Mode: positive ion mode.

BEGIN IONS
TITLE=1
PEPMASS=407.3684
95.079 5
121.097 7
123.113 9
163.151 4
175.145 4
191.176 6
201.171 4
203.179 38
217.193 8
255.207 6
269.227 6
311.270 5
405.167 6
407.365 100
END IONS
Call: Composition C30H47+; not identified further. This scan alone may not settle the call. It comes off at 6.4 min.

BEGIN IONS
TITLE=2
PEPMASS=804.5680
117.086 50
175.131 45
186.123 77 C8H16N3O2+
215.144 100 C15H19O+
233.175 38
244.166 58
273.189 74
302.208 51
331.228 43
389.251 38
447.295 47 C22H44N2O5P+
505.336 45 C25H50N2O6P+
563.380 35
801.040 36
END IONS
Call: Best ion formula, uncertain: C45H79N3O7P+. This ion alone may not settle the call. (p = 0.58). It comes off at 6.4 min.

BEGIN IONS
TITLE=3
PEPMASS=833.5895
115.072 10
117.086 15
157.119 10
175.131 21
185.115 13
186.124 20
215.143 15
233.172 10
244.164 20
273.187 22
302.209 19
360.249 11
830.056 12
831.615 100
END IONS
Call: Best ion formula, uncertain: C48H83NO8P+. What was isolated is the M+1 isotope of that ion. It comes off at 6.5 min.

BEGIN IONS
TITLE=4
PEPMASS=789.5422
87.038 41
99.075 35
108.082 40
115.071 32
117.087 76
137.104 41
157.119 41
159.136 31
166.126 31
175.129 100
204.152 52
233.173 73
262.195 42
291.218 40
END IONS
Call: Best ion formula, uncertain: C46H78O8P+. This ion alone may not settle the call. Much of the strong signal is not assigned to this ion. It comes off at 6.4 min.

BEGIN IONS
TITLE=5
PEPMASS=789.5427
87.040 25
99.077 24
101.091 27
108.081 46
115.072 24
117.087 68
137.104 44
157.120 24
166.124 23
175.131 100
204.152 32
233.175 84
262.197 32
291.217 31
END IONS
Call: Best ion formula, uncertain: C46H78O8P+. This ion alone may not settle the call. It comes off at 6.4 min.

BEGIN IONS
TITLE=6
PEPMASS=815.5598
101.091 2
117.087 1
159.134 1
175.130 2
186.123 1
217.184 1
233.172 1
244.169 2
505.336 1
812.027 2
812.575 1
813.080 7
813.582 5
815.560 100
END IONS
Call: Best ion formula, uncertain: C46H81NaO8P+. This ion alone may not settle the call. It comes off at 6.4 min.

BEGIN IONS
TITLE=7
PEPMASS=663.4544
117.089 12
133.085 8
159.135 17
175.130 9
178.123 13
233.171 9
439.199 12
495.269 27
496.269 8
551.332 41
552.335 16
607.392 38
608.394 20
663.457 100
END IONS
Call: Composition C42H64O4P+; not identified further. It comes off at 6.3 min.

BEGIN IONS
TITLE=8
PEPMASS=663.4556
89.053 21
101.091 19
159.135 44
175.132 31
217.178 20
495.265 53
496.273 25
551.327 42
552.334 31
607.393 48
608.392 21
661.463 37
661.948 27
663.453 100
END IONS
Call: [M+H]+ of C42H63O4P; a weak lead is Tris(2,4-di-tert-butylphenyl)phosphate, CC(C)(C)c1ccc(OP(=O)(Oc2ccc(C(C)(C)C)cc2C(C)(C)C)Oc2ccc(C(C)(C)C)cc2C(C)(C)C)c(C(C)(C)C)c1 or something close to it. It comes off at 6.3 min.

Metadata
Organism: Homo sapiens
Acquired on: maXis
This injection: clinical group: healthy; material: skin
Study: DrugMetabolism
MassIVE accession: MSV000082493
